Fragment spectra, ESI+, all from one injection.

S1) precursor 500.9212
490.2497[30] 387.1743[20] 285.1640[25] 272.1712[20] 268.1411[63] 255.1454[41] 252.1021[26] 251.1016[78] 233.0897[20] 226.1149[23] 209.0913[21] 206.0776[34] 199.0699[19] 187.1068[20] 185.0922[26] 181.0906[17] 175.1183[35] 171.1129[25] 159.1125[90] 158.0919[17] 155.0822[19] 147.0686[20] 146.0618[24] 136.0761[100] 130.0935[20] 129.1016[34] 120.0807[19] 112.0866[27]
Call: Fragments with one fitting formula: 136.0761 C8H10NO+, 120.0807 C8H10N+. Commonly read as 136.0761 (tyrosine immonium), 120.0807 (phenylalanine immonium), though other structures fit. No confident formula. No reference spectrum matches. RT = 158 s

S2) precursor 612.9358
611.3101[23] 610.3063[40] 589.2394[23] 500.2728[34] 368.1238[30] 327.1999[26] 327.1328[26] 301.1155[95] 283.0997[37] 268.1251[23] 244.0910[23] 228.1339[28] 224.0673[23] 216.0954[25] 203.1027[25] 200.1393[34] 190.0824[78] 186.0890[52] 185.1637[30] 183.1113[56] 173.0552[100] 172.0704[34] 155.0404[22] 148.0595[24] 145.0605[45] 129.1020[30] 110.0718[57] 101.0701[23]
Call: Fragments with one fitting formula: 172.0704 C6H10N3O3+, 101.0701 C4H9N2O+. No confident formula. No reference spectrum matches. RT = 181 s

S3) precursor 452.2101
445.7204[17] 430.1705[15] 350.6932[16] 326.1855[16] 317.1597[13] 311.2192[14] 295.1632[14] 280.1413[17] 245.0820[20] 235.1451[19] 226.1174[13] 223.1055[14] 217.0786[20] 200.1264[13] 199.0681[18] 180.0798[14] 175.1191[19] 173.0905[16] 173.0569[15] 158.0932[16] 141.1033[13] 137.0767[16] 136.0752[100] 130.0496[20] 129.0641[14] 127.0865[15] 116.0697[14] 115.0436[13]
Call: Fragments with one fitting formula: 130.0496 C5H8NO3+, 116.0697 C5H10NO2+. No confident formula. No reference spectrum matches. RT = 61 s

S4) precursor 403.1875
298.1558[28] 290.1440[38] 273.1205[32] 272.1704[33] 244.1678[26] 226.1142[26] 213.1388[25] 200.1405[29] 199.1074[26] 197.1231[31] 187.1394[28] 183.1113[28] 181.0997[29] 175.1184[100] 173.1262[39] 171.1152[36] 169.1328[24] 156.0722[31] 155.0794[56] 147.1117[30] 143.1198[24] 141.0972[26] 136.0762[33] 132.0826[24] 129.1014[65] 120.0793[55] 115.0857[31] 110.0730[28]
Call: Fragments with one fitting formula: 147.1117 C6H15N2O2+, 136.0762 C8H10NO+, 115.0857 C5H11N2O+. Commonly read as 136.0762 (tyrosine immonium), though other structures fit. No confident formula. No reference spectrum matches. RT = 166 s

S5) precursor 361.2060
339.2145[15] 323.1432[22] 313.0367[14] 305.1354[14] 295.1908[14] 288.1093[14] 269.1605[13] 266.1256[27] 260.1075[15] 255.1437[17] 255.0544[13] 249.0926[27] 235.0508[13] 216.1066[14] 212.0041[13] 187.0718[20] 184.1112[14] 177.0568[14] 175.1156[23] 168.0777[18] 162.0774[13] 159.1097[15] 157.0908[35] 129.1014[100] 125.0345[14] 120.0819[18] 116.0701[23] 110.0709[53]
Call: Fragments with one fitting formula: 116.0701 C5H10NO2+. No confident formula. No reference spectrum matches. RT = 109 s

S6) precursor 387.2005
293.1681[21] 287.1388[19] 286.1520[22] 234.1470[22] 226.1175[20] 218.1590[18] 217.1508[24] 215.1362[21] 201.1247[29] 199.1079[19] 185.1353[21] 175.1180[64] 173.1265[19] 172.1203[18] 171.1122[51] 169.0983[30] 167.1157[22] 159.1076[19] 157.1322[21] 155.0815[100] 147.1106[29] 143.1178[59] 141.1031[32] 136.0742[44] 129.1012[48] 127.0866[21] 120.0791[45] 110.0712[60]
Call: Fragments with one fitting formula: 141.1031 C7H13N2O+. No confident formula. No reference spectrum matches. RT = 163 s

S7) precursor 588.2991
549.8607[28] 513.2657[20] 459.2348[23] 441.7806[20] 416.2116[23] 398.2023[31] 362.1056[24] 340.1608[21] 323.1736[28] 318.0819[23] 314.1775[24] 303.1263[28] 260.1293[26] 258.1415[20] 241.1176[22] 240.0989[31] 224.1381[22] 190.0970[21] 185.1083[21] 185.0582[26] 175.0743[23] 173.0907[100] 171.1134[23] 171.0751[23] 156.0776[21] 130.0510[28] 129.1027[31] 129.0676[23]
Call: Neutral losses: C2H5NO2 to 513.2657. No confident formula. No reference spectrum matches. RT = 98 s

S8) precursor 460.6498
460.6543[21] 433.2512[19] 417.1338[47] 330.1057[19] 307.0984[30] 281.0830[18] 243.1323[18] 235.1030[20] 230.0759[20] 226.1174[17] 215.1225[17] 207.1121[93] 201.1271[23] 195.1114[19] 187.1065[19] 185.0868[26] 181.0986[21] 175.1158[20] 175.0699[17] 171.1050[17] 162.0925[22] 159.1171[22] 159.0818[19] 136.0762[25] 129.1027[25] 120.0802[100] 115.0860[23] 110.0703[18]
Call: Fragments with one fitting formula: 159.1171 C12H15+, 136.0762 C8H10NO+, 120.0802 C8H10N+, 115.0860 C5H11N2O+. Commonly read as 136.0762 (tyrosine immonium), 120.0802 (phenylalanine immonium), though other structures fit. No confident formula. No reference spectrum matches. RT = 160 s

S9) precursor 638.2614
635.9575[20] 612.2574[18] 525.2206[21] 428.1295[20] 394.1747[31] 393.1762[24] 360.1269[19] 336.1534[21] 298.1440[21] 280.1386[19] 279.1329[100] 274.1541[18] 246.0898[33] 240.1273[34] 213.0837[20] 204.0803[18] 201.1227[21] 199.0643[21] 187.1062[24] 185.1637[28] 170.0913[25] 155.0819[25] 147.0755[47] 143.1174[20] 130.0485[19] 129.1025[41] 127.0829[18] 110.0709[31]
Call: Fragments with one fitting formula: 147.0755 C5H11N2O3+. No confident formula. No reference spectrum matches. RT = 168 s

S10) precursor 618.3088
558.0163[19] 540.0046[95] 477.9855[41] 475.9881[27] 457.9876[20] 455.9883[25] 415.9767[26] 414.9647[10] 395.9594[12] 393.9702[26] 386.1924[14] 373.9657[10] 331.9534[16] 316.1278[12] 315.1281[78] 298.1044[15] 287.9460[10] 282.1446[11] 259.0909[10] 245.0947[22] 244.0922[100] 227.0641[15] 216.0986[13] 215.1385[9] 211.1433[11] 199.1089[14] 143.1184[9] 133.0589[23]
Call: C25H44N7O11+; most likely C25H43N7O11 as [M+H]+. No structure assigned. RT = 156 s

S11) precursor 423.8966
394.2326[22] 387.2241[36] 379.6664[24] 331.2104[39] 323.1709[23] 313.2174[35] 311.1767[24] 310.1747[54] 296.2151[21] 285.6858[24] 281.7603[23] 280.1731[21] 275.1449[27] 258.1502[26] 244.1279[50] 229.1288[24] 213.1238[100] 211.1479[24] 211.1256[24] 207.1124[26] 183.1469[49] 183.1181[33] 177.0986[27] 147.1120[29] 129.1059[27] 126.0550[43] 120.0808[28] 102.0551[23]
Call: Fragments with one fitting formula: 147.1120 C6H15N2O2+, 120.0808 C8H10N+, 102.0551 C4H8NO2+. Commonly read as 120.0808 (phenylalanine immonium), though other structures fit. No confident formula. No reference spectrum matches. RT = 129 s

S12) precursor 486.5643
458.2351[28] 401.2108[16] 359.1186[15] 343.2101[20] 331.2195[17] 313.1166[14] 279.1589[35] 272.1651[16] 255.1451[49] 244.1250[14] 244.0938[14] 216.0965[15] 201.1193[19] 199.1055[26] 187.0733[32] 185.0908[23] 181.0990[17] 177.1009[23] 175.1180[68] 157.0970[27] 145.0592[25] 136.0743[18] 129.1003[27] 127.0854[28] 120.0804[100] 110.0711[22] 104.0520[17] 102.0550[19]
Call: Fragments with one fitting formula: 120.0804 C8H10N+, 102.0550 C4H8NO2+. Commonly read as 120.0804 (phenylalanine immonium), though other structures fit. No confident formula. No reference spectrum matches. RT = 148 s

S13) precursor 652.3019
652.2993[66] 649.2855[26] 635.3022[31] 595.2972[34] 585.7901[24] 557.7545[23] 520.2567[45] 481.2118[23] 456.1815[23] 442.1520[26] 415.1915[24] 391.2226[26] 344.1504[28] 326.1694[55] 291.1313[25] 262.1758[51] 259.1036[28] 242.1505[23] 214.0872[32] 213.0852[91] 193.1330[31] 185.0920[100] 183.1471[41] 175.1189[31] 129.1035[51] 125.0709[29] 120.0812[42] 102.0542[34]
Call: Fragments with one fitting formula: 120.0812 C8H10N+, 102.0542 C4H8NO2+. Commonly read as 120.0812 (phenylalanine immonium), though other structures fit. No confident formula. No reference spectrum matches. RT = 163 s

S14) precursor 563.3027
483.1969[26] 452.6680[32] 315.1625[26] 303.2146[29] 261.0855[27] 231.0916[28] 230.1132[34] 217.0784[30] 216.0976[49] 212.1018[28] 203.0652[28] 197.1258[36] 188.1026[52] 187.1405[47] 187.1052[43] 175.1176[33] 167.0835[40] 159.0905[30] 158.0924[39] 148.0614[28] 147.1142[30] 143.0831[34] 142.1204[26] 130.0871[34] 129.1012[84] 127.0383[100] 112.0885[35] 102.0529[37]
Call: Fragments with one fitting formula: 130.0871 C6H12NO2+. No confident formula. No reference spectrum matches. RT = 170 s

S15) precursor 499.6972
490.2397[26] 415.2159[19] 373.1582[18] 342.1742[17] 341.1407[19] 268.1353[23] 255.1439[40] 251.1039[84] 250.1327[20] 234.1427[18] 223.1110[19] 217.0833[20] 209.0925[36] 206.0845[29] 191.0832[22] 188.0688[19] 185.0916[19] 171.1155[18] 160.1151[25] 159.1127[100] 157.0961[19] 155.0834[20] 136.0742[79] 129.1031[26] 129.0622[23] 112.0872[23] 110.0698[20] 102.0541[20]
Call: Fragments with one fitting formula: 102.0541 C4H8NO2+. No confident formula. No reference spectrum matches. RT = 160 s

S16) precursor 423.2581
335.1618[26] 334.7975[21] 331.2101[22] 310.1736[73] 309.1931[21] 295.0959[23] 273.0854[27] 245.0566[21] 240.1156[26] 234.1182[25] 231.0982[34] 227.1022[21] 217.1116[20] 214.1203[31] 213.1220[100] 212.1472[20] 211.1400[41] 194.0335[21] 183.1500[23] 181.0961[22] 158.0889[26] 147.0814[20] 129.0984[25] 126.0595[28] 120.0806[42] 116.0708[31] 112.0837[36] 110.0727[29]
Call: Tentative composition C21H35N4O5+. RT = 113 s.
Peaks: 335.1618 = C17H23N2O5+ loss of C4H12N2 | 310.1736 = C15H24N3O4+ loss of C6H11NO | 231.0982 = C9H15N2O5+ loss of C12H20N2 | 227.1022 = C10H15N2O4+ loss of C11H20N2O | 213.1220 = C10H17N2O3+ | 211.1400 = C6H19N4O4+ | 183.1500 = C10H19N2O+ | 181.0961 = C9H13N2O2+ | 147.0814 = C10H11O+ | 120.0806 = C8H10N+ | 116.0708 = C5H10NO2+

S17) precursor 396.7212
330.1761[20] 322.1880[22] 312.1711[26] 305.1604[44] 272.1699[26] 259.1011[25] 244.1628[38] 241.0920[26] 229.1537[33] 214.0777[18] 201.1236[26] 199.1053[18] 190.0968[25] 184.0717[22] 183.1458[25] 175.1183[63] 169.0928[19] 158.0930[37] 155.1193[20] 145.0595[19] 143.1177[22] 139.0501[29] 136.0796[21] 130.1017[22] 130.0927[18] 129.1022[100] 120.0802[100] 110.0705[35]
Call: Fragments with one fitting formula: 145.0595 C5H9N2O3+, 120.0802 C8H10N+. Commonly read as 120.0802 (phenylalanine immonium), though other structures fit. No confident formula. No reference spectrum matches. RT = 190 s

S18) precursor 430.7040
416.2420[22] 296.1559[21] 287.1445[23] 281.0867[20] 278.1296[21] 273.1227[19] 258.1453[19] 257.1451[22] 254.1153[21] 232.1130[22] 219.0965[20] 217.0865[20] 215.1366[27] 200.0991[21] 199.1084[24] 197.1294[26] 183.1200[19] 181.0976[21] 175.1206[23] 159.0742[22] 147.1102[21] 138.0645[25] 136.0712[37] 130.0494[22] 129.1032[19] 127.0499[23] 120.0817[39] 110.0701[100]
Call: Fragments with one fitting formula: 130.0494 C5H8NO3+, 120.0817 C8H10N+. Commonly read as 120.0817 (phenylalanine immonium), though other structures fit. No confident formula. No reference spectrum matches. RT = 63 s

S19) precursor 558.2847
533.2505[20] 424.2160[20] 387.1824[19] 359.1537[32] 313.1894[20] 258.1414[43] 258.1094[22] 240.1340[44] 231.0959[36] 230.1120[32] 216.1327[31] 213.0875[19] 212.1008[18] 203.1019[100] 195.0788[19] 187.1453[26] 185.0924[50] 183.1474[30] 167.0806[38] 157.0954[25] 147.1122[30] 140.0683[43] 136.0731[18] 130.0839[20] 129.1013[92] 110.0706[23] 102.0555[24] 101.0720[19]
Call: Fragments with one fitting formula: 147.1122 C6H15N2O2+, 102.0555 C4H8NO2+, 101.0720 C4H9N2O+. No confident formula. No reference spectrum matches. RT = 179 s

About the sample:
Organism: Mus musculus
MS platform: maXis
Preparation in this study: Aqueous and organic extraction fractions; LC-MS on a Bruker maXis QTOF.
Extract: aqueous
Study: Mouse dataset
Accession: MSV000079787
